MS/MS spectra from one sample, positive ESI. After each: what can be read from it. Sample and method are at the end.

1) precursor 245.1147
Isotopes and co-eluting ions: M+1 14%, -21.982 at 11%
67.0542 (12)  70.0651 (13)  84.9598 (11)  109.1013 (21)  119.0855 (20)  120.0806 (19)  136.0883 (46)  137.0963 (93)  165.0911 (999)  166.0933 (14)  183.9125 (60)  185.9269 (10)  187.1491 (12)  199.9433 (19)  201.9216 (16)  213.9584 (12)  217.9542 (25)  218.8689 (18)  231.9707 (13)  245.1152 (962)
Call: Best ion formula, uncertain: C13H18NaO3+. Another ion of the same compound would help confirm this. (p = 0.74). It comes off at 10.3 min. Energy setting: 32.
Assigned peaks: 137.0963: C9H13O+; 165.0911: C10H13O2+; 245.1152: precursor

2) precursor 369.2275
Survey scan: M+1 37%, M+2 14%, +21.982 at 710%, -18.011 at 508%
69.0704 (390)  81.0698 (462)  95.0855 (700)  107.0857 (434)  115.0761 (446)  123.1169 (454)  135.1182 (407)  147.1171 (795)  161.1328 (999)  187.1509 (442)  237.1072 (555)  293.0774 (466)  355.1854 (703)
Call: Best ion formula, uncertain: C20H33O6+. (p = 0.55). It comes off at 10.3 min. Energy setting: 32.
Assigned peaks: 69.0704: C5H9+; 81.0698: C6H9+; 95.0855: C7H11+; 107.0857: C8H11+; 115.0761: C6H11O2+; 123.1169: C9H15+; 147.1171: C11H15+; 161.1328: C12H17+

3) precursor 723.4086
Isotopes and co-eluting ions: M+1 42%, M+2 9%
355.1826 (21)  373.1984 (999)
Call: Best ion formula, uncertain: C40H60NaO10+. (p = 0.71). It comes off at 10.4 min. Energy setting: 32.
Assigned peaks: 373.1984: C20H30NaO5+

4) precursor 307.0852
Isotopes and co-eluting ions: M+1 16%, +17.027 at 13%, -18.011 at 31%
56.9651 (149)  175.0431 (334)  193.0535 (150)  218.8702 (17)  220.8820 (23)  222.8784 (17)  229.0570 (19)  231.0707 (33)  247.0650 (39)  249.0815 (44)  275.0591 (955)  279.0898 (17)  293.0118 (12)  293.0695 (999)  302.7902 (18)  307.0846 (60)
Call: Probably not a sample metabolite as such: calcium adduct ion, CaC14H19O5+. (p = 0.78). It comes off at 10.3 min. Energy setting: 32.

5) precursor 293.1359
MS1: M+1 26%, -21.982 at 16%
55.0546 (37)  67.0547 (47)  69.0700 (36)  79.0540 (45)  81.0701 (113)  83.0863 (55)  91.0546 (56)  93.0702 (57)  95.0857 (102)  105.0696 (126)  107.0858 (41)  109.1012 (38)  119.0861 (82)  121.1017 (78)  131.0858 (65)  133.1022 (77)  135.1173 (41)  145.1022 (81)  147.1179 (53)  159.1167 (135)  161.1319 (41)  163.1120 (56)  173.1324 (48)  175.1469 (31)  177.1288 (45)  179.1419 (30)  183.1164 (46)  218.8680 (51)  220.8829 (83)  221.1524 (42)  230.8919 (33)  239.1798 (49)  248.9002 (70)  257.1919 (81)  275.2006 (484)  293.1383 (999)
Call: Likely inorganic or metal-containing ion. A better scan would help confirm this. (p = 0.78). It comes off at 10.3 min. Energy setting: 32.

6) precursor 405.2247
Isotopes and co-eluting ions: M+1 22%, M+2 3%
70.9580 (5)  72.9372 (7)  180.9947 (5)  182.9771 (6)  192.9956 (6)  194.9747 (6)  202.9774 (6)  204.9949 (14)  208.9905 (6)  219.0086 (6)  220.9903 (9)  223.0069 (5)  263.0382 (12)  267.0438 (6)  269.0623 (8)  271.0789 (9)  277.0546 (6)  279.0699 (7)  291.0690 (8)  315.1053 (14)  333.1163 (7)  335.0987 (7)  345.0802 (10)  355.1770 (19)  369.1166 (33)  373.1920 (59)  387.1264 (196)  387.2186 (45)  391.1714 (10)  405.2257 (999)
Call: Composition C21H34NaO6+; not identified further. A better scan would help confirm this. It comes off at 10.4 min. Energy setting: 32.

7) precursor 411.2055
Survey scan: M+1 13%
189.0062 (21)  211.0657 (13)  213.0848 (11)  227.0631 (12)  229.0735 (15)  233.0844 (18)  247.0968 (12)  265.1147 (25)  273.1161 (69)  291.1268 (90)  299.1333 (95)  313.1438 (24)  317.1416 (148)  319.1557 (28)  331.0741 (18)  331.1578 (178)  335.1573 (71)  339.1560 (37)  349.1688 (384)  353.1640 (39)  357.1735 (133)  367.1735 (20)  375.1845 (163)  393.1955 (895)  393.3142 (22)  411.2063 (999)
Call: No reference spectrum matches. No formula scored well. Mass differences fit H2O to 393.1955, 2 H2O to 375.1845, 3 H2O to 357.1735. It comes off at 10.3 min. Energy setting: 32.

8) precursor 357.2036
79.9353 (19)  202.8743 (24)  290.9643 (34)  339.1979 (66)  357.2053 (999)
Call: Composition C20H30NaO4+; not identified further. Another ion of the same compound would help confirm this. The spectrum may be mixed. It comes off at 10.3 min. Energy setting: 32.

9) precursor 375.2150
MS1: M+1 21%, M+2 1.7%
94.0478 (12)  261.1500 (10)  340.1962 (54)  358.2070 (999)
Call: Composition C20H32NaO5+; not identified further. A better scan would help confirm this. Some main peaks are unassigned, so the spectrum may be mixed. It comes off at 10.3 min. Energy setting: 32.

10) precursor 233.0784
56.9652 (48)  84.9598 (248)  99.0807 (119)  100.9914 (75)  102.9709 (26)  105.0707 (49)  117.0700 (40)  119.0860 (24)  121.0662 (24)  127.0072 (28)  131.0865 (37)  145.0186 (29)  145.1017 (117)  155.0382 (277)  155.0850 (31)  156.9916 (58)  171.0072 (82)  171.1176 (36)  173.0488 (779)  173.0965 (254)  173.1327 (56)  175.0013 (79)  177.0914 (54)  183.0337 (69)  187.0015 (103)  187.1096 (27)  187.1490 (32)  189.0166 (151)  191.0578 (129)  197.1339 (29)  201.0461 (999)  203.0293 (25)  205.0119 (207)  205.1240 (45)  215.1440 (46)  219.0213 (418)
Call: Best ion formula, uncertain: C11H14NaO4+. The call may need more than this one scan. Some main peaks are unassigned, so the spectrum may be mixed. The spectrum may be mixed. It comes off at 10.3 min. Energy setting: 32.

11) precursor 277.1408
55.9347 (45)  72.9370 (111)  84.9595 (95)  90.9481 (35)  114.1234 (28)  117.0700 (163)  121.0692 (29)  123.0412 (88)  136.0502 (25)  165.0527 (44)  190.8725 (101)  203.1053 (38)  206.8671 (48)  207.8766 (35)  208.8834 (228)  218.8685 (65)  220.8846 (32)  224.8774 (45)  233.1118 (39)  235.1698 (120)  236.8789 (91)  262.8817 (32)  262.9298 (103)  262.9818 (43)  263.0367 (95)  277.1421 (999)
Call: Likely inorganic or metal-containing ion. (p = 0.80) The spectrum may be mixed. It comes off at 10.3 min. Energy setting: 32.

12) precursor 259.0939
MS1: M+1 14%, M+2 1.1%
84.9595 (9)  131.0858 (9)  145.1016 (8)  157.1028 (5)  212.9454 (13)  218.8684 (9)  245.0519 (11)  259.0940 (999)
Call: Composition C13H16NaO4+; not identified further. Another ion of the same compound would help confirm this. It comes off at 10.3 min. Energy setting: 32.

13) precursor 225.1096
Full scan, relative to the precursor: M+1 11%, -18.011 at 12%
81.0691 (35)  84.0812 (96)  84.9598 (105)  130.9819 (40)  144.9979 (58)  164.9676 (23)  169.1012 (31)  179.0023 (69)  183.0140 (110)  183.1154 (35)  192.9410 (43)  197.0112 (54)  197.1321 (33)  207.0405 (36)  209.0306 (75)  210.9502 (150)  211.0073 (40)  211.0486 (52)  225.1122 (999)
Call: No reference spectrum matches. No formula scored well. Low-mass fragments fit 84.0812 C5H10N+. It comes off at 10.3 min. Energy setting: 32.

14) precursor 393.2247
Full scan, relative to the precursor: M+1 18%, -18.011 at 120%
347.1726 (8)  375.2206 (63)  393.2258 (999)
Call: Composition C20H34NaO6+; not identified further. A better scan would help confirm this. It comes off at 10.3 min. Energy setting: 32.

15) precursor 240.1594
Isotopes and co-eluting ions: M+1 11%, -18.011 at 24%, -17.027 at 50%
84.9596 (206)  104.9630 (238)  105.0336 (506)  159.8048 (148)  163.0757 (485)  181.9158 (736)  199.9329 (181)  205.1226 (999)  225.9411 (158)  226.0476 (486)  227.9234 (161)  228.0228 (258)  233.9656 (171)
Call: Best ion formula, uncertain: C13H22NO3+. It comes off at 10.3 min. Energy setting: 32.

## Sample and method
Source: Homo sapiens
Mass spectrometer: Thermo Q Exactive HF-X Orbitrap
Birth outcome: Live birth
Material: seminal plasma
Clinical group: low semen quality
Run details: seminal quality: LSQ
Data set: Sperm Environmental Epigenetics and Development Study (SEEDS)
